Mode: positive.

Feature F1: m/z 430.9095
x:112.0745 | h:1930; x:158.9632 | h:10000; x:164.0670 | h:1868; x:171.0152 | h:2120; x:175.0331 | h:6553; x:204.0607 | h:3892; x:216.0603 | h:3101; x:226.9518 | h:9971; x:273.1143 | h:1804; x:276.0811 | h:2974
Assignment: Formula: undetermined. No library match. Retention 1.5 min.

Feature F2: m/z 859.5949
x:175.0338 | h:10000 | annotation:C8H8NaO3+; x:176.0375 | h:688; x:204.0600 | h:922; x:327.0782 | h:1649; x:441.2980 | h:4702; x:442.3014 | h:1329; x:479.1239 | h:4033; x:480.1265 | h:980; x:508.1491 | h:768; x:631.1707 | h:718
Assignment: Ion formula C52H84NaO8+; adduct and structure open. A better scan would help confirm this. Confidence 0.91. Retention 1.6 min.
Ranked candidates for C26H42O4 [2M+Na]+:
  Diisononyl phthalate, CC(C)CCCCCCOC(=O)c1ccccc1C(=O)OCCCCCCC(C)C: 0.29
  Dinonyl phthalate, CCCCCCCCCOC(=O)c1ccccc1C(=O)OCCCCCCCCC: 0.05
  bis(2-ethylheptyl) benzene-1,2-dicarboxylate, CCCCCC(CC)COC(=O)c1ccccc1C(=O)OCC(CC)CCCCC: 0.04
  bis(2,6-dimethylheptyl) benzene-1,2-dicarboxylate, CC(C)CCCC(C)COC(=O)c1ccccc1C(=O)OCC(C)CCCC(C)C: 0.04
  Di(2,6-dimethyl-4-heptyl) phthalate, CC(C)CC(CC(C)C)OC(=O)c1ccccc1C(=O)OC(CC(C)C)CC(C)C: 0.03
  none of these: 0.55

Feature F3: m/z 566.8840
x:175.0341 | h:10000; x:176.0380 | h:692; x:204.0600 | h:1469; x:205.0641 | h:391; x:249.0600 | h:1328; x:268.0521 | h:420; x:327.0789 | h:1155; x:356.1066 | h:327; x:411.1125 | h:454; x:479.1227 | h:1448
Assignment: Likely inorganic or metal-containing ion. A better scan would help confirm this. Confidence 0.70. Retention 1.6 min.

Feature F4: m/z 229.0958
x:108.0672 | h:348; x:121.0753 | h:10000 | annotation:C7H9N2+; x:122.0810 | h:1107; x:135.0911 | h:715; x:150.0782 | h:554; x:163.0866 | h:605 | annotation:C9H11N2O+; x:169.0793 | h:4143; x:170.0821 | h:349; x:211.0899 | h:2113
Assignment: Best ion formula, uncertain: C13H13N2O2+. Confidence 0.63. Retention 1.8 min.

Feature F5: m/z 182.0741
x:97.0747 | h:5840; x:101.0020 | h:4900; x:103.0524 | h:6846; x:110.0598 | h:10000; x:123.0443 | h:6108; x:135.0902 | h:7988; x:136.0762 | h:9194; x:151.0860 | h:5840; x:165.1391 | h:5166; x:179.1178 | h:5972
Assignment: Formula: undetermined. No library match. Retention 1.8 min.

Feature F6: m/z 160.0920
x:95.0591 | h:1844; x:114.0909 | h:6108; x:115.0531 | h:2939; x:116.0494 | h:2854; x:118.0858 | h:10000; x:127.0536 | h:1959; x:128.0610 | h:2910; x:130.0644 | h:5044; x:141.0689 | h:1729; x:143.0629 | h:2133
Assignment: Formula: undetermined. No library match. Retention 1.8 min.

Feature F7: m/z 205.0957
x:107.0591 | h:3623 | annotation:C6H7N2+; x:115.0531 | h:2322 | annotation:C9H7+; x:118.0643 | h:3933 | annotation:C8H8N+; x:124.0754 | h:2678 | annotation:C7H10NO+; x:136.0986 | h:5293; x:149.1077 | h:2477 | annotation:C9H13N2+; x:151.1229 | h:10000; x:190.0772 | h:2678; x:203.0868 | h:3484; x:203.1196 | h:2493
Assignment: Best ion formula, uncertain: C11H13N2O2+. Confidence 0.69. Retention 1.8 min.
Ranked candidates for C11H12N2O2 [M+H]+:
  Ethotoin, CCN1C(=O)NC(c2ccccc2)C1=O: 0.10
  none of these: 0.90

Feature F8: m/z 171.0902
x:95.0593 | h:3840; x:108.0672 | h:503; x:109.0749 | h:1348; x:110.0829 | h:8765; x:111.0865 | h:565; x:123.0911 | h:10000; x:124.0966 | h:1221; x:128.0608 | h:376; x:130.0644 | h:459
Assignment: Best ion formula, uncertain: C11H11N2+. This ion alone may not settle the call. Retention 1.9 min.

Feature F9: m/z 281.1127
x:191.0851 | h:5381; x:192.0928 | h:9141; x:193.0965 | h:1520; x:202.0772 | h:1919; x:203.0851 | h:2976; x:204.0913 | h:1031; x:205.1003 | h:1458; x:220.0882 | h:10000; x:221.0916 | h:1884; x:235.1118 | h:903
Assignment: Ion formula C13H17N2O5+; adduct and structure open. A better scan would help confirm this. Some main peaks are unassigned, so the spectrum may be mixed. Retention 1.9 min.

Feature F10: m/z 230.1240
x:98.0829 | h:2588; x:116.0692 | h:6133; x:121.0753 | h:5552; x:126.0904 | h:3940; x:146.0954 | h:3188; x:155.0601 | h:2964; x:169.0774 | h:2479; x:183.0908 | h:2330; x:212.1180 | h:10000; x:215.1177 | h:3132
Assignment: Precursor loses C5H8O4 to 98.0829. Formula: undetermined. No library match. Retention 2.0 min.

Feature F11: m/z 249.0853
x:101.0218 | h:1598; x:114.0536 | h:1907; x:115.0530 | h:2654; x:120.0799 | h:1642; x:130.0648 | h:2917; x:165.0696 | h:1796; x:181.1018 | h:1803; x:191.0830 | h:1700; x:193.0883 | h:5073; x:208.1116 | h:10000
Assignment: Likely metal adduct ion. Confidence 0.56. Retention 2.1 min.

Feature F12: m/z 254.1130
x:115.0530 | h:2575 | annotation:C9H7+; x:130.0642 | h:2006 | annotation:C9H8N+; x:166.0758 | h:2234; x:168.0809 | h:1448 | annotation:C12H10N+; x:180.0808 | h:2185 | annotation:C13H10N+; x:181.1009 | h:2224 | annotation:C14H13+; x:193.0885 | h:5374; x:207.1033 | h:1653; x:208.1121 | h:10000 | annotation:C15H14N+; x:209.1154 | h:1924
Assignment: C16H16NO2+; most likely C16H15NO2 as [M+H]+. No structure assigned. A better scan would help confirm this. Confidence 0.89. Retention 2.2 min.

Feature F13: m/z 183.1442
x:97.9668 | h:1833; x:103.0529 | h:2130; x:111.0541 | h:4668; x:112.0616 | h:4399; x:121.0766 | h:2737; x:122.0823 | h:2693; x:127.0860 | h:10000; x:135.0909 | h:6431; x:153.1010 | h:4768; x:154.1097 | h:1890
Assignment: Formula: undetermined. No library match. Retention 3.2 min.

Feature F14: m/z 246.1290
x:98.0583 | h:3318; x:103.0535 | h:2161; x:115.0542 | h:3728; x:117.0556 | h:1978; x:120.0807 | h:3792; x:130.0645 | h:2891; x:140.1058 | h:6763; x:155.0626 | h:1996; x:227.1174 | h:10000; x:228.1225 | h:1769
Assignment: Best ion formula, uncertain: C15H20NS+. This spectrum alone may not be enough to confirm it. Some main peaks are unassigned, so the spectrum may be mixed. Retention 3.5 min.

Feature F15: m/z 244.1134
x:96.0431 | h:2908 | annotation:C5H6NO+; x:110.0588 | h:2228 | annotation:C6H8NO+; x:120.0793 | h:1458; x:124.0756 | h:1427 | annotation:C7H10NO+; x:134.0954 | h:4053 | annotation:C9H12N+; x:138.0908 | h:10000 | annotation:C8H12NO+; x:140.1062 | h:5054 | annotation:C8H14NO+; x:152.1061 | h:2581 | annotation:C9H14NO+; x:180.1018 | h:4614 | annotation:C10H14NO2+; x:225.1021 | h:1819
Assignment: Best ion formula, uncertain: C11H18NO5+. This spectrum alone may not be enough to confirm it. Confidence 0.71. Retention 3.7 min.

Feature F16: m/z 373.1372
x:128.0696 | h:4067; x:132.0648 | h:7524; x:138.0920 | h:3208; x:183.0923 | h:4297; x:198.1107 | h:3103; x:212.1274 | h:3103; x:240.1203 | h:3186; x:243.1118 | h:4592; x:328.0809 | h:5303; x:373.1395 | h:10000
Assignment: Precursor loses C2H7N to 328.0809. Tentative formulas, best first: C19H21N2O6+ (score 0.28, explains 95%). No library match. Retention 3.8 min.

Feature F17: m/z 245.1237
x:134.0958 | h:327; x:138.0906 | h:718 | annotation:C8H12NO+; x:168.0805 | h:355; x:180.1017 | h:474 | annotation:C10H14NO2+; x:185.1069 | h:10000 | annotation:C12H13N2+; x:186.1104 | h:1382; x:199.1227 | h:318; x:227.1174 | h:1721 | annotation:C14H15N2O+
Assignment: Best ion formula, uncertain: C14H17N2O2+. A better scan would help confirm this. Confidence 0.59. Retention 3.8 min.

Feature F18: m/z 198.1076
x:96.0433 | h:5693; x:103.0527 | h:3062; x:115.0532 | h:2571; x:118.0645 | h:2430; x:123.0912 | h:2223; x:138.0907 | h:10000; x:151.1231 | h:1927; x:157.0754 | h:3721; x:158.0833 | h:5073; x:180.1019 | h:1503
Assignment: By mass alone: 151.1231 C9H15N2+. Formula: undetermined. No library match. Retention 3.9 min.

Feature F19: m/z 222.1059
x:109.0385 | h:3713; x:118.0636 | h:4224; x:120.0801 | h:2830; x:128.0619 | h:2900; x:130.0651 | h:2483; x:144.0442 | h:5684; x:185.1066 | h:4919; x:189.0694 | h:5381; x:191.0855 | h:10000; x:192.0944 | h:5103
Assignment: Precursor loses CH2O to 192.0944. Formula: undetermined. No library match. Retention 4.0 min.

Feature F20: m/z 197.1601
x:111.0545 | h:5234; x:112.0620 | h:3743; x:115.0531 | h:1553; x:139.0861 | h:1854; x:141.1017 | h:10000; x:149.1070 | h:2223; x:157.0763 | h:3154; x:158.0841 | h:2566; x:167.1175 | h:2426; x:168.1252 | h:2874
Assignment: Formula: undetermined. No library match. Retention 4.1 min.

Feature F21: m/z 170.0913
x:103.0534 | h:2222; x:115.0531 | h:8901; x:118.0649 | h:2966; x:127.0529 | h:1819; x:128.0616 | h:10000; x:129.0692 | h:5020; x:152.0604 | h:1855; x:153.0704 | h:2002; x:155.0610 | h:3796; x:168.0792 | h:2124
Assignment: Best ion formula, uncertain: C7H12N3O2+. Some main peaks are unassigned, so the spectrum may be mixed. Retention 4.2 min.

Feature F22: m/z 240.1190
x:105.0690 | h:6504 | annotation:C8H9+; x:110.0599 | h:4241 | annotation:C6H8NO+; x:120.0434 | h:10000 | annotation:C7H6NO+; x:120.0798 | h:6743; x:138.0537 | h:8062 | annotation:C7H8NO2+; x:148.1121 | h:7881 | annotation:C10H14N+; x:152.0698 | h:4971 | annotation:C8H10NO2+; x:166.0851 | h:4087 | annotation:C9H12NO2+; x:185.1079 | h:5015; x:194.1166 | h:8540 | annotation:C11H16NO2+
Assignment: Best ion formula, uncertain: C12H18NO4+. A better scan would help confirm this. Confidence 0.76. Retention 4.2 min.
Ranked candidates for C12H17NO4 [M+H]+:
  CC1=C(C(=O)O)C(C(C)C)C(C(=O)O)=C(C)N1: 0.11
  CCCC1C(C(=O)O)=C(C)NC(C)=C1C(=O)O: 0.07
  none of these: 0.82

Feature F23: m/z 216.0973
x:115.0535 | h:8564 | annotation:C9H7+; x:116.0584 | h:1271; x:128.0613 | h:10000; x:129.0685 | h:4385 | annotation:C10H9+; x:142.0646 | h:3872 | annotation:C10H8N+; x:143.0849 | h:9375 | annotation:C11H11+; x:144.0876 | h:1204; x:153.0693 | h:1774 | annotation:C12H9+; x:168.0806 | h:1344 | annotation:C12H10N+; x:170.0963 | h:5166 | annotation:C12H12N+
Assignment: C13H14NO2+; most likely C13H13NO2 as [M+H]+. No structure assigned. Confidence 0.78. Retention 4.3 min.

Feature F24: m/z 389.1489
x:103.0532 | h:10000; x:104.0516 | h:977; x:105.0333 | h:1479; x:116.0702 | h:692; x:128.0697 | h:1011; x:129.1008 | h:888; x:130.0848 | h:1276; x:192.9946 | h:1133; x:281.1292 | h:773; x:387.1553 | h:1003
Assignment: By mass alone: 116.0702 C5H10NO2+. Tentative formulas, best first: C20H25N2O4S+ (score 0.13, explains 95%). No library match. Retention 4.3 min.

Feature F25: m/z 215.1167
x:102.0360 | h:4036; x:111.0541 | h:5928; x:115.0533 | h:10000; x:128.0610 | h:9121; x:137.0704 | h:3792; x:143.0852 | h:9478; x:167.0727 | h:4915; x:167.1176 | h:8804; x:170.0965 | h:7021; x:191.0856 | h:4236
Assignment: Precursor loses CH3NO to 170.0965, C6H6 to 137.0704. Tentative formulas, best first: C13H15N2O+ (score 0.73, explains 82%). Top candidate: [M+H]+ of C13H14N2O. Assuming C13H15N2O+: fragments: 170.0965 C12H12N+, 143.0852 C11H11+, 137.0704 C7H9N2O+, 115.0533 C9H7+, 111.0541 C5H7N2O+. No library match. Retention 4.3 min.

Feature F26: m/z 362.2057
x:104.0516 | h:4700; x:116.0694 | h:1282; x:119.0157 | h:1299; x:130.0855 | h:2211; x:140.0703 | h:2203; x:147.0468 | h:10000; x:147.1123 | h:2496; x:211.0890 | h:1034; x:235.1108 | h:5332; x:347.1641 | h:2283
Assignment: By mass alone: 116.0694 C5H10NO2+. Formula: undetermined. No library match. Retention 4.4 min.

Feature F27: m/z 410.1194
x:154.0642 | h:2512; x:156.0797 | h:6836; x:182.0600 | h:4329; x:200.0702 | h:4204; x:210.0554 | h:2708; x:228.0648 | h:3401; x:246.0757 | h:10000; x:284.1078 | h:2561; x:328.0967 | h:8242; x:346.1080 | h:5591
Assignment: Tentative formulas, best first: C22H20NO7+ (score 0.20, explains 100%); C14H24N3O9S+ (score 0.10, explains 100%). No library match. Retention 4.4 min.

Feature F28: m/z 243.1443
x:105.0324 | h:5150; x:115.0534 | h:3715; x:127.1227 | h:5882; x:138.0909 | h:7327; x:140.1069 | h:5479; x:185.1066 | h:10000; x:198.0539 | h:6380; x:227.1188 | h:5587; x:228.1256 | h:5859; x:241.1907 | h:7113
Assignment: By mass alone: 127.1227 C7H15N2+. Formula: undetermined. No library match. Retention 4.4 min.

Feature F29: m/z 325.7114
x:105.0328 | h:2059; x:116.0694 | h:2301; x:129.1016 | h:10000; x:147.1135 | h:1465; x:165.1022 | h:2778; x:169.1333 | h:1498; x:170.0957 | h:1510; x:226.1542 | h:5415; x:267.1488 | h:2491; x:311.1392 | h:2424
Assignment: By mass alone: 116.0694 C5H10NO2+. Formula: undetermined. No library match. Retention 4.4 min.

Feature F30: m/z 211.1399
x:98.0592 | h:667 | annotation:C5H8NO+; x:101.1065 | h:2515 | annotation:C5H13N2+; x:103.0531 | h:4324 | annotation:C8H7+; x:115.0533 | h:1326 | annotation:C9H7+; x:120.0799 | h:10000; x:121.0825 | h:1130; x:135.0911 | h:763 | annotation:C8H11N2+; x:141.0688 | h:715; x:165.1393 | h:725 | annotation:C10H17N2+; x:167.0724 | h:714
Assignment: C11H19N2O2+; most likely C11H18N2O2 as [M+H]+. No structure assigned. Confidence 0.70. Retention 4.4 min.

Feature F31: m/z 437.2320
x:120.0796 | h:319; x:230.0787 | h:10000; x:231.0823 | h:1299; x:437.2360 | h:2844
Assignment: [M+Na]+ of C18H38O10, probably Nonaethylene glycol, OCCOCCOCCOCCOCCOCCOCCOCCOCCO. This ion alone may not settle the call. Confidence 0.70. Retention 4.5 min.

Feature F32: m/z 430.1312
x:104.0515 | h:811; x:120.0801 | h:991; x:133.0857 | h:848 | annotation:C6H13O3+; x:150.0581 | h:894; x:253.0716 | h:637; x:279.0514 | h:617; x:296.0780 | h:10000; x:297.0818 | h:1311; x:412.1255 | h:760 | annotation:C19H18N5O6+; x:430.1355 | h:5513 | annotation:precursor
Assignment: [M+H]+ of C19H19N5O7, probably O=c1[nH]c(=O)c2nc(-c3c[nH]c4ccccc34)c(=O)n(CC(O)C(O)C(O)CO)c2[nH]1. Class: Pteridines and derivatives. Confidence 0.72. Retention 4.5 min.
Ranked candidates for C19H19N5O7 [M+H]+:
  O=c1[nH]c(=O)c2nc(-c3c[nH]c4ccccc34)c(=O)n(CC(O)C(O)C(O)CO)c2[nH]1: 0.72
  none of these: 0.28

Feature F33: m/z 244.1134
x:96.0433 | h:2749 | annotation:C5H6NO+; x:110.0590 | h:1245 | annotation:C6H8NO+; x:111.0432 | h:1321 | annotation:C6H7O2+; x:112.0508 | h:1027; x:113.0590 | h:1131 | annotation:C6H9O2+; x:134.0958 | h:4685 | annotation:C9H12N+; x:138.0907 | h:10000 | annotation:C8H12NO+; x:152.1065 | h:2130 | annotation:C9H14NO+; x:180.1017 | h:5986 | annotation:C10H14NO2+; x:198.1124 | h:1310 | annotation:C10H16NO3+
Assignment: Best ion formula, uncertain: C11H18NO5+. A better scan would help confirm this. Confidence 0.75. Retention 4.5 min.

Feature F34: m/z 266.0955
x:103.0527 | h:3015; x:118.0645 | h:2874 | annotation:C8H8N+; x:120.0801 | h:10000; x:121.0824 | h:807; x:158.0836 | h:999; x:202.0860 | h:887; x:221.1076 | h:2216; x:222.0597 | h:1140; x:222.1095 | h:767; x:263.1227 | h:945
Assignment: Best ion formula, uncertain: C11H17NNaO5+. This ion alone may not settle the call. Confidence 0.59. Retention 4.6 min.

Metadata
Species: Photorhabdus or Xenorhabdus
Instrument: impact
Preparation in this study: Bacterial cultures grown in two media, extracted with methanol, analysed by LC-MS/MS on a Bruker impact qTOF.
Method: Bruker impact qTOF LC-MS/MS
Material: bacterial culture extract
Extract: methanol
Data set: PhotoXeno Thai screen
Keywords: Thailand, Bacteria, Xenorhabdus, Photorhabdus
